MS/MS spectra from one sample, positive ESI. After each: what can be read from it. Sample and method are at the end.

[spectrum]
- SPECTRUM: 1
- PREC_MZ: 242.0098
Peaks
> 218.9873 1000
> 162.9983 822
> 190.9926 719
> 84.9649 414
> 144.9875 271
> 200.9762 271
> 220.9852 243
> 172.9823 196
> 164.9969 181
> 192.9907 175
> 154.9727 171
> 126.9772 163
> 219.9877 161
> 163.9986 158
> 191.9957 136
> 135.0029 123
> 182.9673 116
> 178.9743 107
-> Reads as inorganic or metal-containing ion. (p = 0.80). RT 0.3 min.

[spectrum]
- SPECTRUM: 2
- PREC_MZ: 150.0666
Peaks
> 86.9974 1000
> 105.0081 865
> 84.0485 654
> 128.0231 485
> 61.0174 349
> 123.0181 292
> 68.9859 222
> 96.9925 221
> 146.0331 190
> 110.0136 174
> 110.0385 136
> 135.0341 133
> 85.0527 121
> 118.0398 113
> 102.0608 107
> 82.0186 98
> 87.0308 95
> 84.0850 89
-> Neutral losses: CH4O to 118.0398, C2H7N to 105.0081. RT 0.4 min.

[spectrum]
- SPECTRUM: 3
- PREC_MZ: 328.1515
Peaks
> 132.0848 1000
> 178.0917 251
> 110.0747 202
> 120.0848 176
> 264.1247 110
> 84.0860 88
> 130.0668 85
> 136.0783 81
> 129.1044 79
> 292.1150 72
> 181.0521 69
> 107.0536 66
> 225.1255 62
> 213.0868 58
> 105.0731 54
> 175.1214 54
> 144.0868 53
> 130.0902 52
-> Unknown. RT 1.1 min.

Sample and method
Organism: Mus musculus
Acquired on: impact
Latitude and longitude as deposited: 32.84 N, 117.26 W
Material: feces
Health: healthy
Extract: 50% methanol
Method: LC-MS C18 positive ESI, maXis Impact
Treatment: uninfected control
Infection phase: post
Time: day 90 post-infection
